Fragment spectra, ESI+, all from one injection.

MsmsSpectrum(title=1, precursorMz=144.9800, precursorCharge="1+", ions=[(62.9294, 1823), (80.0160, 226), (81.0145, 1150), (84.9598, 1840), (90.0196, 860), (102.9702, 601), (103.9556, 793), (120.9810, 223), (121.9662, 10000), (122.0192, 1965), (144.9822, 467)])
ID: Likely inorganic or metal-containing ion. A better scan would help confirm this. (p = 0.78). RT = 383 s

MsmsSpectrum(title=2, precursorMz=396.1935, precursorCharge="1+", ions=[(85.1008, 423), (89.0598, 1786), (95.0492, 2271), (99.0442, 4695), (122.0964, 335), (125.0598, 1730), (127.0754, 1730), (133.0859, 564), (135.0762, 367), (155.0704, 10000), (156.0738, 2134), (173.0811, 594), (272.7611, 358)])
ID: Tentative composition C17H31O10+. The selected precursor is its M+1 isotope peak. (p = 0.60). RT = 381 s

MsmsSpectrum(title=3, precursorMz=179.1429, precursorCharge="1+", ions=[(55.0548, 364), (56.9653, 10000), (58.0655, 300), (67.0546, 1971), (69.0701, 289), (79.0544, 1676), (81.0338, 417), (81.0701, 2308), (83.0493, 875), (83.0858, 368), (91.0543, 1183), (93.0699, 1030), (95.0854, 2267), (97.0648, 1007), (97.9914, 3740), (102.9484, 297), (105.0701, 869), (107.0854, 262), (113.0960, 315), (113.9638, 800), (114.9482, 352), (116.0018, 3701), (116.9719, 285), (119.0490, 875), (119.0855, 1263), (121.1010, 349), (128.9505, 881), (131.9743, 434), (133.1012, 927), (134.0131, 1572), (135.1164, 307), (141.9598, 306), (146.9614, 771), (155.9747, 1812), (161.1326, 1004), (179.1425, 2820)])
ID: Ion formula C12H19O+; adduct and structure open. Much of the strong signal is not assigned to this ion. RT = 385 s

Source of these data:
Organism: Homo sapiens
Acquired on: Q Exactive
Material: saliva
Time: 10:00 h
Extract: 80% methanol
Data set: SEED - Saliva Dataset
Tags: saliva, human, SEED
